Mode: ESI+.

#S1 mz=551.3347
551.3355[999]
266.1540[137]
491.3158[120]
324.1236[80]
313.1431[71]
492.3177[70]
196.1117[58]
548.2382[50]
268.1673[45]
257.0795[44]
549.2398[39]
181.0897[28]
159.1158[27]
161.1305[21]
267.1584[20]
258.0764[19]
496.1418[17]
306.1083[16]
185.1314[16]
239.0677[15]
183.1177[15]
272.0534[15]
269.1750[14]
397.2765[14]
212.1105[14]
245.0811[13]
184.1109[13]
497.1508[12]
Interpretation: Best ion formula, uncertain: C32H48NaO6+. (p = 0.84). It comes off at 449 s.
Assigned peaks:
  m/z 159.1158 C12H15+
  m/z 183.1177 C14H15+
  m/z 185.1314 C14H17+
  m/z 239.0677 C13H12NaO3+
  m/z 245.0811 C14H13O4+
  m/z 268.1673 C15H24O4+•
  m/z 269.1750 C15H25O4+
  m/z 313.1431 C19H21O4+
  m/z 492.3177 C30H45NaO4+•
  m/z 551.3355 C32H48NaO6+ precursor

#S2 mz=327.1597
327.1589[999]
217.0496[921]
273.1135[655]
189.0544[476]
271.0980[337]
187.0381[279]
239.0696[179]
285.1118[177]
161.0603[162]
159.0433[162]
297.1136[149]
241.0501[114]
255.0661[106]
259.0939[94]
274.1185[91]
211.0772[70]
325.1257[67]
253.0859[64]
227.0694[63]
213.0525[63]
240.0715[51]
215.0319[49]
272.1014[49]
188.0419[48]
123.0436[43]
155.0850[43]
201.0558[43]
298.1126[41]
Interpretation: C20H23O4+; most likely C20H22O4 as [M+H]+. No structure assigned. (p = 0.85). It comes off at 449 s.
Candidates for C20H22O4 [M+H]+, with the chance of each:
  Dentatin, C=CC(C)(C)c1c2c(c(OC)c3ccc(=O)oc13)C=CC(C)(C)O2: 0.09
  C=CC(C)(C)c1c(OC)c2c(c3ccc(=O)oc13)OC(C)(C)C=C2: 0.04
  something else: 0.87
Assigned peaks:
  m/z 123.0436 C7H7O2+
  m/z 155.0850 C12H11+
  m/z 159.0433 C10H7O2+
  m/z 161.0603 C10H9O2+
  m/z 187.0381 C11H7O3+
  m/z 189.0544 C11H9O3+
  m/z 201.0558 C12H9O3+
  m/z 217.0496 C12H9O4+
  m/z 227.0694 C14H11O3+
  m/z 239.0696 C15H11O3+ loss of C5H12O
  m/z 241.0501 C14H9O4+ loss of C6H14
  m/z 253.0859 C16H13O3+ loss of C4H10O
  m/z 255.0661 C15H11O4+ loss of C5H12
  m/z 271.0980 C16H15O4+ loss of C4H8
  m/z 273.1135 C16H17O4+ loss of C4H6
  m/z 285.1118 C17H17O4+ loss of C3H6
  m/z 297.1136 C18H17O4+ loss of C2H6
  m/z 327.1589 C20H23O4+ precursor

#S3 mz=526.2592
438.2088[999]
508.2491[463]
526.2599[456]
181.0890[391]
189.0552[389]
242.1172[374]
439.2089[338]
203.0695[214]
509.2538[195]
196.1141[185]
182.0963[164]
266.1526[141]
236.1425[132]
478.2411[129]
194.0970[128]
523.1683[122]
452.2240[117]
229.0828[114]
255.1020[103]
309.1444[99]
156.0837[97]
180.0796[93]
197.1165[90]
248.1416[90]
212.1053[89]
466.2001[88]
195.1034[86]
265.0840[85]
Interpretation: Best ion formula, uncertain: C33H36NO5+. (p = 0.55). It comes off at 453 s.
Assigned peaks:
  m/z 180.0796 C13H10N+
  m/z 181.0890 C13H11N+•
  m/z 182.0963 C13H12N+
  m/z 189.0552 C11H9O3+
  m/z 194.0970 C14H12N+
  m/z 203.0695 C12H11O3+
  m/z 236.1425 C17H18N+
  m/z 242.1172 C15H16NO2+
  m/z 248.1416 C18H18N+
  m/z 255.1020 C16H15O3+
  m/z 266.1526 C18H20NO+
  m/z 438.2088 C29H28NO3+ loss of C4H8O2
  m/z 452.2240 C30H30NO3+ loss of C3H6O2
  m/z 466.2001 C30H28NO4+ loss of C3H8O
  m/z 508.2491 C33H34NO4+ loss of H2O
  m/z 526.2599 C33H36NO5+ precursor

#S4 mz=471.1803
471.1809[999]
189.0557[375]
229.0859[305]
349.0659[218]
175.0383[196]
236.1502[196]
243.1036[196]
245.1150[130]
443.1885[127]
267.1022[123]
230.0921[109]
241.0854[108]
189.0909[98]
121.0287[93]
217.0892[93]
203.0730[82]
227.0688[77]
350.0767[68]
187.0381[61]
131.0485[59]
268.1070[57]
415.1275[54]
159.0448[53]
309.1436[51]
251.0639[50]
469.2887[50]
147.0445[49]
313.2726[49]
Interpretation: C29H27O6+; most likely C29H26O6 as [M+H]+. No structure assigned. (p = 0.83). It comes off at 456 s.
Assigned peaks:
  m/z 121.0287 C7H5O2+
  m/z 131.0485 C9H7O+
  m/z 147.0445 C9H7O2+
  m/z 159.0448 C10H7O2+
  m/z 175.0383 C10H7O3+
  m/z 187.0381 C11H7O3+
  m/z 189.0557 C11H9O3+
  m/z 189.0909 C12H13O2+
  m/z 227.0688 C14H11O3+
  m/z 229.0859 C14H13O3+
  m/z 241.0854 C15H13O3+
  m/z 267.1022 C17H15O3+
  m/z 350.0767 C20H14O6+•
  m/z 471.1809 C29H27O6+ precursor

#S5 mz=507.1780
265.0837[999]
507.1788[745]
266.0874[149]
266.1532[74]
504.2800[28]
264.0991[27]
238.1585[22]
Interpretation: Best ion formula, uncertain: C30H28NaO6+. (p = 0.86). It comes off at 458 s.
Assigned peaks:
  m/z 265.0837 C15H14NaO3+
  m/z 507.1788 C30H28NaO6+ precursor

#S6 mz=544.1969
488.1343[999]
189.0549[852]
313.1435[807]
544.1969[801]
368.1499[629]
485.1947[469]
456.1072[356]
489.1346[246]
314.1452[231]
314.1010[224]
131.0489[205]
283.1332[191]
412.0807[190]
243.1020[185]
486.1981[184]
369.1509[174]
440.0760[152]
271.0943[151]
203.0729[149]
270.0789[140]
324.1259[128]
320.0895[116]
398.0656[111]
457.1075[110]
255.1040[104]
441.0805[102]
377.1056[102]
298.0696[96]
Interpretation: Best ion formula, uncertain: C31H30NO8+. Class: Quinolines and derivatives. (p = 0.60). It comes off at 461 s.
Candidates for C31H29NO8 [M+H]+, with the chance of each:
  COc1cc2oc(=O)ccc2cc1C(C=C(C)C)c1c(OC)cc2c(c1O)c(=O)c1ccc(O)c(OC)c1n2C: 0.37
  COc1cc2oc(=O)ccc2cc1C(C=C(C)C)c1c(OC)cc2[nH]c3c(OC)c(OC)ccc3c(=O)c2c1O: 0.07
  COc1cc2oc(=O)ccc2cc1C(C=C(C)C)c1c(O)cc2c(c1O)c(=O)c1ccc(OC)c(OC)c1n2C: 0.05
  something else: 0.51
Assigned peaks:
  m/z 131.0489 C9H7O+
  m/z 189.0549 C11H9O3+
  m/z 203.0729 C15H9N+•
  m/z 243.1020 C15H15O3+
  m/z 255.1040 C19H13N+•
  m/z 283.1332 C18H19O3+
  m/z 298.0696 C16H12NO5+
  m/z 313.1435 C19H21O4+
  m/z 314.1010 C17H16NO5+
  m/z 368.1499 C21H22NO5+
  m/z 377.1056 C25H15NO3+•
  m/z 398.0656 C23H12NO6+
  m/z 412.0807 C24H14NO6+
  m/z 456.1072 C26H18NO7+ loss of C5H12O
  m/z 485.1947 C30H29O6+ loss of CHNO2
  m/z 488.1343 C27H22NO8+ loss of C4H8
  m/z 544.1969 C31H30NO8+ precursor

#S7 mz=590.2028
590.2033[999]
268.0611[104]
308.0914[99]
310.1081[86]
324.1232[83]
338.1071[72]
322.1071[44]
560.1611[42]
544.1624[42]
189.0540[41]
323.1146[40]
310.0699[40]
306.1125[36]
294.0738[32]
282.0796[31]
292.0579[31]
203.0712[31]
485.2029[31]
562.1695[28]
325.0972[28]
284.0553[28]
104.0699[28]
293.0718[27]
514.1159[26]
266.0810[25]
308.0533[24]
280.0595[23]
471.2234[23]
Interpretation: Mass differences fit C2H4 to 562.1695, C2H6O to 544.1624. Low-mass fragments fit 104.0699 C4H10NO2+. It comes off at 464 s.

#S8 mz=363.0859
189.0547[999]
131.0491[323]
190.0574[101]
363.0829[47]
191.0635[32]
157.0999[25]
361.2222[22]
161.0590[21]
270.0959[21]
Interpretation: Candidate ion formulas, none certain: C13H19N2O8S+ 0.16. It comes off at 465 s.

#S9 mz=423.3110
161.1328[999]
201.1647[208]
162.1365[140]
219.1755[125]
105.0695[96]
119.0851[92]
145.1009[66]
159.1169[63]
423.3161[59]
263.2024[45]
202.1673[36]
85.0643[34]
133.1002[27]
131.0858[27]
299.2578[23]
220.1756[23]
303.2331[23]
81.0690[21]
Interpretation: Best ion formula, uncertain: C25H43O5+. (p = 0.68). It comes off at 466 s.
Assigned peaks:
  m/z 105.0695 C8H9+
  m/z 119.0851 C9H11+
  m/z 145.1009 C11H13+
  m/z 159.1169 C12H15+
  m/z 161.1328 C12H17+
  m/z 201.1647 C15H21+
  m/z 219.1755 C15H23O+

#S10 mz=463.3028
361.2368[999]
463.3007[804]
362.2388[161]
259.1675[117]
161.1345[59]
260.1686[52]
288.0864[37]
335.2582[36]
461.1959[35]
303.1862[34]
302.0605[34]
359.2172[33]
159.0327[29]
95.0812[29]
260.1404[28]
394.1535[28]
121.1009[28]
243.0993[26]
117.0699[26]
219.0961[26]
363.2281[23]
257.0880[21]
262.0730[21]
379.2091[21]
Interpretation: Best ion formula, uncertain: C25H44NaO6+. A better scan would help confirm this. (p = 0.81). It comes off at 467 s.
Assigned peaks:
  m/z 259.1675 C15H24NaO2+
  m/z 463.3007 C25H44NaO6+ precursor

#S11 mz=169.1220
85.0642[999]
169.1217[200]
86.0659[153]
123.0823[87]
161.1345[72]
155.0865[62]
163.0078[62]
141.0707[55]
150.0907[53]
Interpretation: Composition C10H17O2+; not identified further. A better scan would help confirm this. (p = 0.93). It comes off at 468 s.
Assigned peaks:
  m/z 85.0642 C5H9O+ loss of C5H8O
  m/z 169.1217 C10H17O2+ precursor

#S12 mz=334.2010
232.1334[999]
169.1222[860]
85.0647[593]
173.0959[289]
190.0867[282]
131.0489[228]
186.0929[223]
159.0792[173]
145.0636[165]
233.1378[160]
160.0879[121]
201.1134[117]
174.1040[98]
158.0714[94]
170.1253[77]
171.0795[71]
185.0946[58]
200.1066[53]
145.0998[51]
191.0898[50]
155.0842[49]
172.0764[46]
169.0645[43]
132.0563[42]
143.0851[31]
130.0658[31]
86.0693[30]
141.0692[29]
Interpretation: C19H28NO4+; most likely C19H27NO4 as [M+H]+. No structure assigned. (p = 0.86). It comes off at 468 s.
Assigned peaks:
  m/z 85.0647 C5H9O+
  m/z 131.0489 C9H7O+
  m/z 160.0879 C11H12O+•
  m/z 169.0645 C12H9O+
  m/z 169.1222 C10H17O2+
  m/z 171.0795 C12H11O+
  m/z 172.0764 C11H10NO+
  m/z 173.0959 C12H13O+
  m/z 190.0867 C11H12NO2+
  m/z 200.1066 C13H14NO+
  m/z 201.1134 C10H17O4+
  m/z 232.1334 C14H18NO2+

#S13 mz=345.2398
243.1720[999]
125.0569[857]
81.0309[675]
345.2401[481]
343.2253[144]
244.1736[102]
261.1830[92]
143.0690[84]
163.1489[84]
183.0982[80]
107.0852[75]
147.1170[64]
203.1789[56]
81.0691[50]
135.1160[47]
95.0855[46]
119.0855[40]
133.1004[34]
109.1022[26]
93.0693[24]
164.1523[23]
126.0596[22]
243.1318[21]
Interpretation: C20H34NaO3+; most likely C20H34O3 as [M+Na]+. No structure assigned. (p = 0.85). It comes off at 468 s.
Candidates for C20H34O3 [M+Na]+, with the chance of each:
  CC(C)CC(=O)OC1CC2(C)OC(C)(C)C1CC1C(C)CCC12: 0.11
  CC1=CCC2(C)CCC(O)(C(C)C)C2C(OC(=O)CC(C)C)C1: 0.05
  CCC(C)C(=O)OC(C)(C)C12CC3CC(C1)C(C(C)(C)O)(C3)C2: 0.04
  something else: 0.80
Assigned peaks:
  m/z 81.0309 C3H6NaO+
  m/z 81.0691 C6H9+
  m/z 95.0855 C7H11+
  m/z 107.0852 C8H11+
  m/z 119.0855 C9H11+
  m/z 125.0569 C5H10NaO2+
  m/z 135.1160 C10H15+
  m/z 147.1170 C11H15+
  m/z 163.1489 C12H19+
  m/z 183.0982 C8H16NaO3+
  m/z 203.1789 C15H23+
  m/z 243.1720 C15H24NaO+
  m/z 261.1830 C15H26NaO2+ loss of C5H8O
  m/z 345.2401 C20H34NaO3+ precursor

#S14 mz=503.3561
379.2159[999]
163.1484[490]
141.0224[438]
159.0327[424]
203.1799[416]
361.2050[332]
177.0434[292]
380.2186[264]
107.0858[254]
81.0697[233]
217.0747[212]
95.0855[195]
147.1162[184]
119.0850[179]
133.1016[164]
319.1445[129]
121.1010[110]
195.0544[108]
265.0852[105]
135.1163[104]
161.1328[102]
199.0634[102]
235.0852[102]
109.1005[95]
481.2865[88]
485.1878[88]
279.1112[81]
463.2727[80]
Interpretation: Low-mass fragments fit 163.1484 C12H19+, 161.1328 C12H17+, 147.1162 C11H15+, 135.1163 C10H15+, 133.1016 C10H13+, 121.1010 C9H13+, 119.0850 C9H11+, 109.1005 C8H13+, 107.0858 C8H11+, 95.0855 C7H11+, 81.0697 C6H9+. It comes off at 476 s.

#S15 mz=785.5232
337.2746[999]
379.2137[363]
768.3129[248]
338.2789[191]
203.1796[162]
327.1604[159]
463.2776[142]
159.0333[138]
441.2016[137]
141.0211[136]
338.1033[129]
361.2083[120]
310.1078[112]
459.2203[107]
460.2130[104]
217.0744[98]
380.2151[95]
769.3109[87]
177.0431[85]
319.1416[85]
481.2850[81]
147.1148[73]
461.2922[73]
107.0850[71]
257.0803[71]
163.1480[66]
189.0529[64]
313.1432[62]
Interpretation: Low-mass fragments fit 163.1480 C12H19+, 107.0850 C8H11+. It comes off at 477 s.

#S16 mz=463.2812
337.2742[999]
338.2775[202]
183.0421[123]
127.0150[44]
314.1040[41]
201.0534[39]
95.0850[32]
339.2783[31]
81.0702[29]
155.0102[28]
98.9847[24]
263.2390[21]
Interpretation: Tentatively CCCCCC=CCC=CCCCCCCCC(=O)OCC(O)COP(=O)(O)OCC or a related isomer (C23H43O7P, [M+H]+). Class: Glycerophospholipids. (p = 0.52). It comes off at 478 s.
Candidates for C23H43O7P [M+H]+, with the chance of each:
  CCCCCC=CCC=CCCCCCCCC(=O)OCC(O)COP(=O)(O)OCC: 0.41
  CCCCCC=CCC=CCCCCCCCC(=O)OC(CO)COP(=O)(O)OCC (in silico): 0.05
  something else: 0.54
Assigned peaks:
  m/z 127.0150 C2H8O4P+
  m/z 183.0421 C5H12O5P+
  m/z 337.2742 C21H37O3+

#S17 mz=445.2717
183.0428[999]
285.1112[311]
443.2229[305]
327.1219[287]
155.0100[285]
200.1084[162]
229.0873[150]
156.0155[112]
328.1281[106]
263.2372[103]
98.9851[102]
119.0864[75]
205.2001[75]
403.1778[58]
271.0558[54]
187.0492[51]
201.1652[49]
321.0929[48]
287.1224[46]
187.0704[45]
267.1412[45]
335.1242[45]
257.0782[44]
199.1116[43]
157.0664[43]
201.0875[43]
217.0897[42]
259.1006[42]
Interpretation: Best ion formula, uncertain: C22H41N2O5S+. A better scan would help confirm this. It comes off at 480 s.

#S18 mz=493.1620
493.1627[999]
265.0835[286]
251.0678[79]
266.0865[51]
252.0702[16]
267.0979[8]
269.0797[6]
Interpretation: C29H26NaO6+; most likely C29H26O6 as [M+Na]+. No structure assigned. Class: Coumarins and derivatives. (p = 0.82). It comes off at 481 s.
Assigned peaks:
  m/z 251.0678 C14H12NaO3+
  m/z 265.0835 C15H14NaO3+
  m/z 493.1627 C29H26NaO6+ precursor

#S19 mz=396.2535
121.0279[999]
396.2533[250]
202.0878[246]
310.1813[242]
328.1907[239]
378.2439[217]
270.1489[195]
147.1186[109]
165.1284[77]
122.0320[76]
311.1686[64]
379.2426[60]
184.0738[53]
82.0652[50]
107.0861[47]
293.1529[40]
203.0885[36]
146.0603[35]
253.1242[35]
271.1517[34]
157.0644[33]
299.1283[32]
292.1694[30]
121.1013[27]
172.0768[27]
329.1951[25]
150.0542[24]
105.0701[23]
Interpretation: C25H34NO3+; most likely C25H33NO3 as [M+H]+. No structure assigned. (p = 0.83). It comes off at 482 s.
Assigned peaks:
  m/z 82.0652 C5H8N+
  m/z 107.0861 C8H11+
  m/z 121.0279 C7H5O2+
  m/z 165.1284 C11H17O+
  m/z 270.1489 C17H20NO2+
  m/z 293.1529 C20H21O2+
  m/z 310.1813 C20H24NO2+ loss of C5H10O
  m/z 328.1907 C20H26NO3+ loss of C5H8
  m/z 378.2439 C25H32NO2+ loss of H2O
  m/z 396.2533 C25H34NO3+ precursor

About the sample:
Organism: Citrus sinensis
MS platform: maXis 4G
Preparation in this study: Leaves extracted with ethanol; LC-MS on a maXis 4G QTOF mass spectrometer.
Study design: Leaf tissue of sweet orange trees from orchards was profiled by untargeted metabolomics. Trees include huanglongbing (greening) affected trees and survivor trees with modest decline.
Extract: ethanol
Material: leaf
Method: maXis 4G LC-MS
Dataset: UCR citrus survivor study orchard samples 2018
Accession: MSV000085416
